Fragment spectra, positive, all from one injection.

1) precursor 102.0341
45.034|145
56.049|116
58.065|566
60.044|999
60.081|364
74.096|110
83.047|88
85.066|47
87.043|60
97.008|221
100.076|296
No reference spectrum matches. No confident formula. Elutes at 172 s.

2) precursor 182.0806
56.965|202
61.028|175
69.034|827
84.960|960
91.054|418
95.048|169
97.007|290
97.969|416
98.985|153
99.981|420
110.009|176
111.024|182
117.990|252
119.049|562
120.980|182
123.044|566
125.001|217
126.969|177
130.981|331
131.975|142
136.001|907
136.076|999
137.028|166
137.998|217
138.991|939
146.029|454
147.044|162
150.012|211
C9H12NO3+; most likely C9H11NO3 as [M+H]+. No structure assigned. Some main peaks are unassigned, so the spectrum may be mixed. Elutes at 56 s.

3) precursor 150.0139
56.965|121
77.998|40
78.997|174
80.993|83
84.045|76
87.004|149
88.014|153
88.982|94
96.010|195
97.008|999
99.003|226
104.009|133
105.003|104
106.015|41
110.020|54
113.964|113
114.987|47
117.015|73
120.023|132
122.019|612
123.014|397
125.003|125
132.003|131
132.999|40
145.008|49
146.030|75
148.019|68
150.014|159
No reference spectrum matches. No confident formula. Neutral losses: H2O to 132.003, CO to 122.019, CH2O2 to 104.009. Elutes at 63 s.

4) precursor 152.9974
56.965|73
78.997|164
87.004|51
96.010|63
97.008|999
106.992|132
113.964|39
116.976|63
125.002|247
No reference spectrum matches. No confident formula. Neutral losses: CO to 125.002, CH2O2 to 106.992, C2H2O3 to 78.997. Elutes at 137 s.

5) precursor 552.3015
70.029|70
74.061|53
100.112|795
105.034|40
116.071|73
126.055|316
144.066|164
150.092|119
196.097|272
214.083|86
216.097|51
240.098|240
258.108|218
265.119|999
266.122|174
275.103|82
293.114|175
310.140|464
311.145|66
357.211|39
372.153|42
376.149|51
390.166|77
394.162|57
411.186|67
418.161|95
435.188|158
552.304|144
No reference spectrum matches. No confident formula. Low-mass fragments fit 144.066 C6H10NO3+, 116.071 C5H10NO2+, 100.112 C6H14N+, 74.061 C3H8NO+, 70.029 C3H4NO+. Elutes at 337 s.

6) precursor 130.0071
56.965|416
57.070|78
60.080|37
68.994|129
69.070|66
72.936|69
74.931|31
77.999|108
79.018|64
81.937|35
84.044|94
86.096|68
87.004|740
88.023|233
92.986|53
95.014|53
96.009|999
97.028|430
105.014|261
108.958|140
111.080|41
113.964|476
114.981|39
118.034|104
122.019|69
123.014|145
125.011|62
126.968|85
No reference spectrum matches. No confident formula. Low-mass fragments fit 79.018 C5H3O+. Elutes at 61 s.

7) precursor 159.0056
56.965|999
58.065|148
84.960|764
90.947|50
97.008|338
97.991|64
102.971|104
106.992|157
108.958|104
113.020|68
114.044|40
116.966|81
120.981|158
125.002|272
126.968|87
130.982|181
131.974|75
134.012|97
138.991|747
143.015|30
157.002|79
Likely calcium adduct ion: CaC3H7N2O3+. Elutes at 221 s.

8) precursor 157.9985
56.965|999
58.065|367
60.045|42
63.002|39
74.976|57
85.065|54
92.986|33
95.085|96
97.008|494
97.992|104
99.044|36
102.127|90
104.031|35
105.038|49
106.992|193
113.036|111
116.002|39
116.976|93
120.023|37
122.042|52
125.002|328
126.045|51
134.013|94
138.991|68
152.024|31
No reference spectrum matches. No confident formula. Elutes at 316 s.

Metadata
Organism or sample type: Taonia atomaria
Mass spectrometer: LCMS-qTOF
Preparation in this study: Algal surface extracted for 5 s in methanol; analysed by LC-qTOF mass spectrometry.
Run details: extract: methanol, 5 s surface dip; material: algal surface extract
Title: Taonia atomaria EMPREINTES project
Keywords: Seaweed Surface Metabolomics
Repository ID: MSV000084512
